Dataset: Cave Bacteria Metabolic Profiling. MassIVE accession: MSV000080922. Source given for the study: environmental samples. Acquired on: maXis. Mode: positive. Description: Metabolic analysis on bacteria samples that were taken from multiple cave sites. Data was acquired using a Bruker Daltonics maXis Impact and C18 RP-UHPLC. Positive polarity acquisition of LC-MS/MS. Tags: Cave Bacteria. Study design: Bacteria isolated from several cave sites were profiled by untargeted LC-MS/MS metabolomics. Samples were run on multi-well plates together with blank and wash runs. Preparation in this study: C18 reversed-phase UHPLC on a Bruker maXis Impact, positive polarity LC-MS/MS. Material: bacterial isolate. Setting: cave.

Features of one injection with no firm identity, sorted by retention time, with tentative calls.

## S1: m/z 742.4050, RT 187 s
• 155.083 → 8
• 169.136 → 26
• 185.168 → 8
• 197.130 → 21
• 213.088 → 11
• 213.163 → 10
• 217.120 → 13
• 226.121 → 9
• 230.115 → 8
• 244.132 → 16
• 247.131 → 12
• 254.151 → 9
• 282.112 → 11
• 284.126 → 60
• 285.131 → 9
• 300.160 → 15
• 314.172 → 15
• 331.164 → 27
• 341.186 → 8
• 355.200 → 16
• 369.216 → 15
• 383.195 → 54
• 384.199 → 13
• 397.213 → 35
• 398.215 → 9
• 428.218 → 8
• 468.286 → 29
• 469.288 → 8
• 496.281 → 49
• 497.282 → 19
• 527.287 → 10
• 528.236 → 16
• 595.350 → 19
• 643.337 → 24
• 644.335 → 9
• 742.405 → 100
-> Tentatively CCC(C)C(NC(=O)C(CCC(=O)O)NC(=O)CNC(=O)C1CCCN1C(=O)C(N)C(C)C)C(=O)NC(C(=O)NC(CCC(=O)O)C(=O)O)C(C)C or a related isomer (C33H55N7O12, [M+H]+). Confidence 0.60.
Peak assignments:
  155.083 = C7H11N2O2+
  197.130 = C10H17N2O2+
  213.163 = C16H21+
  254.151 = C12H20N3O3+
  742.405 = C33H56N7O12+ precursor
Structure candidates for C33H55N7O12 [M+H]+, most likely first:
  0.60 CCC(C)C(NC(=O)C(CCC(=O)O)NC(=O)CNC(=O)C1CCCN1C(=O)C(N)C(C)C)C(=O)NC(C(=O)NC(CCC(=O)O)C(=O)O)C(C)C
  0.03 CC(C)CC(NC(=O)C(CCC(=O)O)NC(=O)CNC(=O)C1CCCN1C(=O)C(N)C(C)C)C(=O)NC(C(=O)NC(CCC(=O)O)C(=O)O)C(C)C (in silico)
  0.37 none of these

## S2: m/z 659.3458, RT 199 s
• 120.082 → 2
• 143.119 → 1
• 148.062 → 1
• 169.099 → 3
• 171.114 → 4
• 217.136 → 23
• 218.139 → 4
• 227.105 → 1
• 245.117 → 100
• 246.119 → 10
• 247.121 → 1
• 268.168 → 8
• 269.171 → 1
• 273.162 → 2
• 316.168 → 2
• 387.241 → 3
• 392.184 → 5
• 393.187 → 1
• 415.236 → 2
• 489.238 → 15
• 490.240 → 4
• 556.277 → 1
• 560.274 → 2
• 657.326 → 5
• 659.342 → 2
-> Likely CC(NC(=O)C(N)C(C)C)C(=O)N1CCCC1C(=O)NC(Cc1ccccc1)C(=O)N1CCCC1C(=O)NC(CCC(=O)O)C(=O)O or a close isomer (C32H46N6O9, [M+H]+). Likely class: Carboxylic acids and derivatives. Confidence 0.80.
Peak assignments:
  217.136 = C13H17N2O+
  659.342 = C32H47N6O9+ precursor
Structure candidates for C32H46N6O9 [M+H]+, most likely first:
  0.80 CC(NC(=O)C(N)C(C)C)C(=O)N1CCCC1C(=O)NC(Cc1ccccc1)C(=O)N1CCCC1C(=O)NC(CCC(=O)O)C(=O)O
  0.20 none of these

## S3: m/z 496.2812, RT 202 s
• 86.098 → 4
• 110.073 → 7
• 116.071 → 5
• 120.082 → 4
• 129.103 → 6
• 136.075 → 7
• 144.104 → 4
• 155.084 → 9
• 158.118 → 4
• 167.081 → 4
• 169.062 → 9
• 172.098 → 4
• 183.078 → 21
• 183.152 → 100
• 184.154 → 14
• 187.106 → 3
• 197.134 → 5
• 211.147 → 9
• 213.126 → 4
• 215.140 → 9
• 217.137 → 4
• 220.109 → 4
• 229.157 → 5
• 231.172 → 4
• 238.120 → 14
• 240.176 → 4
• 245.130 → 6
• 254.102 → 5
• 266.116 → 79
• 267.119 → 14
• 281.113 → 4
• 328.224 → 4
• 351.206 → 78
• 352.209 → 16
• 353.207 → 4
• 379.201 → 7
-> Ion C23H38N5O7+, likely [M+H]+ of C23H37N5O7; structure open. Likely class: Polypeptides. Confidence 0.96.
Peak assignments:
  86.098 = C5H12N+
  116.071 = C5H10NO2+
  129.103 = C6H13N2O+
  136.075 = C8H10NO+
  144.104 = C7H14NO2+
  155.084 = C12H11+
  169.062 = C7H9N2O3+
  183.078 = C8H11N2O3+
  197.134 = C15H17+
  215.140 = C10H19N2O3+
Structure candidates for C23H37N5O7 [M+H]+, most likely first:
  0.15 CCC(C)C(NC(=O)C1CCCN1C(=O)CNC(=O)C1CCC(=O)N1)C(=O)NC(C(=O)O)C(C)C (in silico)
  0.04 CC(C)CC(NC(=O)C1CCCN1C(=O)CNC(=O)C1CCC(=O)N1)C(=O)NC(C(=O)O)C(C)C (in silico)
  0.81 none of these

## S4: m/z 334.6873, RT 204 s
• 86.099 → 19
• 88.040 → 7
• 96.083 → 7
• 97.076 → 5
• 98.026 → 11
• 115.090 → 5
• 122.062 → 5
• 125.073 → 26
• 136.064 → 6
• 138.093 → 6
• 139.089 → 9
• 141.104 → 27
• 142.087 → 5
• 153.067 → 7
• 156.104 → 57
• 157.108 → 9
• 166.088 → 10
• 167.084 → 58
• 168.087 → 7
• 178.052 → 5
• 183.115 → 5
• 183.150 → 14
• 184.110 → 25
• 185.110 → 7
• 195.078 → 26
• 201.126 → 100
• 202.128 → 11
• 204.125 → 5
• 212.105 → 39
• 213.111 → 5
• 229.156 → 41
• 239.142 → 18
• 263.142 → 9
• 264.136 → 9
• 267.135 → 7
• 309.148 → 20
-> Fragments with one fitting formula: 125.073 C6H9N2O+, 88.040 C3H6NO2+. Formula: undetermined. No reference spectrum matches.

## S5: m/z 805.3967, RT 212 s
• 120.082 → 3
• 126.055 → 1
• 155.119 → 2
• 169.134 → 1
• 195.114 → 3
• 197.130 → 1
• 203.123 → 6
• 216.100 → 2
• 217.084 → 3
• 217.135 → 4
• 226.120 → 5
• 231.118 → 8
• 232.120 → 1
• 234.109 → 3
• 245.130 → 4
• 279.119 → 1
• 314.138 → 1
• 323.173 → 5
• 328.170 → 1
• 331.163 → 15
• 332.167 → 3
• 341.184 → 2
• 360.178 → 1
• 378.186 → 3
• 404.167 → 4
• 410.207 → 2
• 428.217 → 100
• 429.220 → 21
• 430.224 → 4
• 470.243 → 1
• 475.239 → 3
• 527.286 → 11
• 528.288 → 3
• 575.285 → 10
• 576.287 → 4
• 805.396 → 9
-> Ion formula probably C37H57N8O10S+. Confidence 0.56.
Peak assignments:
  203.123 = C9H19N2OS+
  805.396 = C37H57N8O10S+ precursor

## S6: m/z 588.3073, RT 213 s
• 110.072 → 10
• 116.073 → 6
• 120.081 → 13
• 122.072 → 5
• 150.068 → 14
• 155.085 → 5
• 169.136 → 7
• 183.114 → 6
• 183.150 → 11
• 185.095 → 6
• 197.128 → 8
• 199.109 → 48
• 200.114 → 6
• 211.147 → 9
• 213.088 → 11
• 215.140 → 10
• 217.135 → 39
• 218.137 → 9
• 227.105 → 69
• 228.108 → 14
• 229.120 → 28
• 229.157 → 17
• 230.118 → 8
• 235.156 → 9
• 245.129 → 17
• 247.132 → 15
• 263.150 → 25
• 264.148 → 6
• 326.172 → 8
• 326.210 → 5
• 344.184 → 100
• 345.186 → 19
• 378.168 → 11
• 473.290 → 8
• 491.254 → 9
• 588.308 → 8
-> Ion C29H42N5O8+, likely [M+H]+ of C29H41N5O8; structure open. Confidence 0.76.
Peak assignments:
  110.072 = C5H8N3+
  116.073 = C5H10NO2+
  120.081 = C8H10N+
  122.072 = C6H8N3+
  155.085 = C12H11+
  183.114 = C9H15N2O2+
  183.150 = C10H19N2O+
  197.128 = C10H17N2O2+
  199.109 = C9H15N2O3+
  213.088 = C9H13N2O4+
  215.140 = C10H19N2O3+
  217.135 = C13H17N2O+
  230.118 = C14H16NO2+
  245.129 = C14H17N2O2+
  247.132 = C15H19O3+
  491.254 = C24H35N4O7+ loss of C5H7NO
  588.308 = C29H42N5O8+ precursor
Structure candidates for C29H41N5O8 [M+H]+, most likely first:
  0.22 CC(C)C(NC(=O)C(CCC(=O)O)NC(=O)C1CCCN1C(=O)C(Cc1ccccc1)NC(=O)C1CCCN1)C(=O)O (in silico)
  0.78 none of these

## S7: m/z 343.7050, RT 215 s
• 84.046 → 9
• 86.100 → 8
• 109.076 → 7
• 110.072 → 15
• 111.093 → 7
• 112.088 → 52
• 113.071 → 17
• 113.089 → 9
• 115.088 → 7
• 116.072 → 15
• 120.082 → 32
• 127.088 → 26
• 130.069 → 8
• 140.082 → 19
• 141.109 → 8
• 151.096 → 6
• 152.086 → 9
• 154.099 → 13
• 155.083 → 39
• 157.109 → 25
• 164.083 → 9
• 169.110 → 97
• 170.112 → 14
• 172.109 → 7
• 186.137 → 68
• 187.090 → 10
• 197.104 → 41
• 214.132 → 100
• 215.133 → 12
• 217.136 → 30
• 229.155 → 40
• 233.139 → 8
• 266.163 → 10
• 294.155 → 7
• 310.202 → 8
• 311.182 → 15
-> Fragments with one fitting formula: 116.072 C5H10NO2+, 115.088 C5H11N2O+, 111.093 C6H11N2+. Formula: undetermined. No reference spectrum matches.

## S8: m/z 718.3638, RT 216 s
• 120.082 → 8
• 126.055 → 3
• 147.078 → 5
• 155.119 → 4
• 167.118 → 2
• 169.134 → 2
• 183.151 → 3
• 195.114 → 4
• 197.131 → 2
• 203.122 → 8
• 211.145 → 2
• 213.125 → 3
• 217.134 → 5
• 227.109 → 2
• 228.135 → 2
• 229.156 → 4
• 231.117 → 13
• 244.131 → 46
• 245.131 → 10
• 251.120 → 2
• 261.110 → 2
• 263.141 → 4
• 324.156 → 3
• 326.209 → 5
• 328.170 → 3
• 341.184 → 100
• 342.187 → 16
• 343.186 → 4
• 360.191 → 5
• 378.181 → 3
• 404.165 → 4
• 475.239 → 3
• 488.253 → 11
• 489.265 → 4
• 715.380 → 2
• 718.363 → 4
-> Ion formula probably C34H52N7O8S+. Confidence 0.58.
Peak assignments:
  120.082 = C8H10N+
  147.078 = C5H11N2O3+
  155.119 = C8H15N2O+
  203.122 = C9H19N2OS+
  217.134 = C13H17N2O+
  718.363 = C34H52N7O8S+ precursor

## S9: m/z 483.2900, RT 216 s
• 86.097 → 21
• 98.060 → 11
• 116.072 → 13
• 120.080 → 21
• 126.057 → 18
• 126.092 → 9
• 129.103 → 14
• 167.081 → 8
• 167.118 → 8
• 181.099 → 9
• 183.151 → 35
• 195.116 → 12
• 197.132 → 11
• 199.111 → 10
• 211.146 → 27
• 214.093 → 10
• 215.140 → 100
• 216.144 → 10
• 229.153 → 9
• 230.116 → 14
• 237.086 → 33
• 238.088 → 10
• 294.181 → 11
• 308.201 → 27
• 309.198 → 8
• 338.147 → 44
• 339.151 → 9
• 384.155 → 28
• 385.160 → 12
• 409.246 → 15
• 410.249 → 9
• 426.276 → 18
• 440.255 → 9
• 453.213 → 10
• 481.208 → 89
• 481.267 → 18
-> Fragments with one fitting formula: 126.057 C6H8NO2+, 116.072 C5H10NO2+, 86.097 C5H12N+. Formula: undetermined. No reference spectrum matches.

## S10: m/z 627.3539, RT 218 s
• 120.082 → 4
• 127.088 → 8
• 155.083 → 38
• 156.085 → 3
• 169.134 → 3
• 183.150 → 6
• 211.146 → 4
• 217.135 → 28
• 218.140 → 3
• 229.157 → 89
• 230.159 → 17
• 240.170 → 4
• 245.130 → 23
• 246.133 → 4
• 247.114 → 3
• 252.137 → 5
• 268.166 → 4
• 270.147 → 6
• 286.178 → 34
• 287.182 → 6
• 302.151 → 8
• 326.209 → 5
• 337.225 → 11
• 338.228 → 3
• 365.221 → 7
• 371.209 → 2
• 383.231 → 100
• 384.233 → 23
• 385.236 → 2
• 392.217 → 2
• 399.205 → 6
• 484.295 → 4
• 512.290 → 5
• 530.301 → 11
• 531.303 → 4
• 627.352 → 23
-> Ion C32H47N6O7+, likely [M+H]+ of C32H46N6O7; structure open. Likely class: Polypeptides. A better scan would help confirm this. Confidence 0.90.
Peak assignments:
  127.088 = C6H11N2O+
  155.083 = C7H11N2O2+
  183.150 = C10H19N2O+
  217.135 = C13H17N2O+
  268.166 = C13H22N3O3+
  399.205 = C21H27N4O4+
  512.290 = C27H38N5O5+
  530.301 = C27H40N5O6+ loss of C5H7NO
  627.352 = C32H47N6O7+ precursor
Structure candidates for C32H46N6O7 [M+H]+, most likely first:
  0.18 Isoleucine, L-prolyl-phenylalanyl-prolylglycyl-prolyl-, CCC(C)C(NC(=O)C1CCCN1C(=O)CNC(=O)C1CCCN1C(=O)C(Cc1ccccc1)NC(=O)C1CCCN1)C(=O)O
  0.04 CC(C)CC(NC(=O)C1CCCN1C(=O)CNC(=O)C1CCCN1C(=O)C(N)Cc1ccccc1)C(=O)N1CCCC1C(=O)O (in silico)
  0.78 none of these

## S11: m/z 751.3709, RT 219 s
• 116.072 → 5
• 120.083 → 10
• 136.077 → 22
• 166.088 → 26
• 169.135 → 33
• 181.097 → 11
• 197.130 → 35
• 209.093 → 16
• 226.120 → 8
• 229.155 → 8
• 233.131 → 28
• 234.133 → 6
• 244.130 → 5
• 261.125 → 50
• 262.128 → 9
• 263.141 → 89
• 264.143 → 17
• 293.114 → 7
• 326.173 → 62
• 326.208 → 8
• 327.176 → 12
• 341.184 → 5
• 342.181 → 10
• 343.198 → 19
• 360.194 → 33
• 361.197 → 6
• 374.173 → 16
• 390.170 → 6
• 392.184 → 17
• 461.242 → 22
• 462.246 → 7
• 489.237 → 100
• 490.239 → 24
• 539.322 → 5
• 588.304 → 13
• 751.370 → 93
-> Likely CC(C)C(NC(=O)C1CCCN1C(=O)C(N)Cc1ccc(O)cc1)C(=O)NC(CCC(=O)O)C(=O)N1CCCC1C(=O)NC(Cc1ccccc1)C(=O)O or a close isomer (C38H50N6O10, [M+H]+). Likely class: Carboxylic acids and derivatives. Confidence 0.77.
Peak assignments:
  116.072 = C5H10NO2+
  136.077 = C8H10NO+
  166.088 = C9H12NO2+
  169.135 = C9H17N2O+
  181.097 = C9H13N2O2+
  209.093 = C10H13N2O3+
  229.155 = C11H21N2O3+
  244.130 = C10H18N3O4+
  326.208 = C16H28N3O4+
  751.370 = C38H51N6O10+ precursor
Structure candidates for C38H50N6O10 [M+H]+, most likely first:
  0.77 CC(C)C(NC(=O)C1CCCN1C(=O)C(N)Cc1ccc(O)cc1)C(=O)NC(CCC(=O)O)C(=O)N1CCCC1C(=O)NC(Cc1ccccc1)C(=O)O
  0.23 none of these

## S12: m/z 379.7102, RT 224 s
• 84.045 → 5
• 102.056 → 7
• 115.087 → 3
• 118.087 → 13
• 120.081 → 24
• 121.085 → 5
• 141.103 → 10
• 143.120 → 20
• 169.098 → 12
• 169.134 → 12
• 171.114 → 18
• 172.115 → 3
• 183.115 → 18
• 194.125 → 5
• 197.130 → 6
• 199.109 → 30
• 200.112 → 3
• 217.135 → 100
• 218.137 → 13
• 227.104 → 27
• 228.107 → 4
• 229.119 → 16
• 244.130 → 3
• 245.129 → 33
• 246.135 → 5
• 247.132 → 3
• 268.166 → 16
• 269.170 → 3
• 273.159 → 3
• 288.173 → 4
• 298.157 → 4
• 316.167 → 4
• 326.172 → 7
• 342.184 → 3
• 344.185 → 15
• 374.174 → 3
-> Fragments with one fitting formula: 143.120 C7H15N2O+, 118.087 C5H12NO2+, 102.056 C4H8NO2+, 84.045 C4H6NO+. Formula: undetermined. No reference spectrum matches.

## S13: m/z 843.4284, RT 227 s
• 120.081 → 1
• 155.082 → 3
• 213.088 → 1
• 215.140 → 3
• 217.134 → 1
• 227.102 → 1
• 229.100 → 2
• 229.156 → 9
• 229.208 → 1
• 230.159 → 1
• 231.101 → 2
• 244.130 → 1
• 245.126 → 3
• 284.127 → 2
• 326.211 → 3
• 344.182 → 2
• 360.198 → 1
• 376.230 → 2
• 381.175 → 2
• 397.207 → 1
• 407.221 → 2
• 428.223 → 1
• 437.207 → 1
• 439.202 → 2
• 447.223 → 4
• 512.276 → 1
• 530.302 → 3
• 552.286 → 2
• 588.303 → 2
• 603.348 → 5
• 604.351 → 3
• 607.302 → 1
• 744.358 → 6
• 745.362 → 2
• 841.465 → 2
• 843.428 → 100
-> Ion C38H60N8NaO12+, likely [M+Na]+ of C38H60N8O12; structure open. Another ion of the same compound would help confirm this. Confidence 0.83.
Peak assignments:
  120.081 = C8H10N+
  217.134 = C13H17N2O+
  843.428 = C38H60N8NaO12+ precursor

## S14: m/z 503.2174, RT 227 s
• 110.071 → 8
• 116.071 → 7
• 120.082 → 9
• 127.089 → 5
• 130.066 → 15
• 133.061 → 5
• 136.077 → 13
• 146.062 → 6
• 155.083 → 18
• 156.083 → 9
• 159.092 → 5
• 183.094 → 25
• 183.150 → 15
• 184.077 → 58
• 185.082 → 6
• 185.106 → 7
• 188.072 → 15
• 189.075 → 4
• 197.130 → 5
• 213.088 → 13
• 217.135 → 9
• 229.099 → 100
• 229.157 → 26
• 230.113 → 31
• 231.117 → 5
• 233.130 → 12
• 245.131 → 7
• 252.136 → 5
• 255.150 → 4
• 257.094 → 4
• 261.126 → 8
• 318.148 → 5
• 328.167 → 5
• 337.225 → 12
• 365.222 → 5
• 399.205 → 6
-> Fragments with one fitting formula: 127.089 C6H11N2O+, 116.071 C5H10NO2+. Formula: undetermined. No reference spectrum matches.

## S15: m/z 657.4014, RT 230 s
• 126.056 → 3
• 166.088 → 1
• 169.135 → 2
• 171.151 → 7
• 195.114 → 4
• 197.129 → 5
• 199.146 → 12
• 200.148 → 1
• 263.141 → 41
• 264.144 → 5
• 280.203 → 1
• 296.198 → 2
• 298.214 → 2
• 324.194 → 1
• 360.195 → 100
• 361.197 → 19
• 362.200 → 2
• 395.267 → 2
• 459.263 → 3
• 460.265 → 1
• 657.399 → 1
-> Likely CC(C)C(N)C(=O)NC(C(=O)NC(C(=O)N1CCCC1C(=O)N1CCCC1C(=O)NC(Cc1ccccc1)C(=O)O)C(C)C)C(C)C or a close isomer (C34H52N6O7, [M+H]+). Likely class: Polypeptides. Confidence 0.72.
Peak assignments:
  171.151 = C9H19N2O+
  197.129 = C10H17N2O2+
  199.146 = C10H19N2O2+
  657.399 = C34H53N6O7+ precursor
Structure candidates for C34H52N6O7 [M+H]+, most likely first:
  0.72 CC(C)C(N)C(=O)NC(C(=O)NC(C(=O)N1CCCC1C(=O)N1CCCC1C(=O)NC(Cc1ccccc1)C(=O)O)C(C)C)C(C)C
  0.28 none of these

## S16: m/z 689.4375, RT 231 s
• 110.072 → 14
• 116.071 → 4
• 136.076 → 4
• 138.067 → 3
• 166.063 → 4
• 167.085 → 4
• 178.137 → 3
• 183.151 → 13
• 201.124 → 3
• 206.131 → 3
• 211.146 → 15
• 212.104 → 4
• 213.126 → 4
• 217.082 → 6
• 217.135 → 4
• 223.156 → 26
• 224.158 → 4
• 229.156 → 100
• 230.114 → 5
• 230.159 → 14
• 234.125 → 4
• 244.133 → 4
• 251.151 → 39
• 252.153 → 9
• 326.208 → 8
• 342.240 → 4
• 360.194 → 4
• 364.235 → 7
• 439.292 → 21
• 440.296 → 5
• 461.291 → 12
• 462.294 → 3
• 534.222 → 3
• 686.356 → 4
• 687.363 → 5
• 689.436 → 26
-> Ion C34H57N8O7+, likely [M+H]+ of C34H56N8O7; structure open. Confidence 0.95.
Peak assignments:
  110.072 = C5H8N3+
  116.071 = C5H10NO2+
  183.151 = C10H19N2O+
  211.146 = C11H19N2O2+
  217.135 = C13H17N2O+
  229.156 = C11H21N2O3+
  689.436 = C34H57N8O7+ precursor
Structure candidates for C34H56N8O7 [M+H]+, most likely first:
  0.28 CC(C)CC(NC(=O)C1CCCN1C(=O)C(CC(C)C)NC(=O)C1CCCN1C(=O)C(CC(C)C)NC(=O)C(N)Cc1cnc[nH]1)C(=O)O
  0.72 none of these
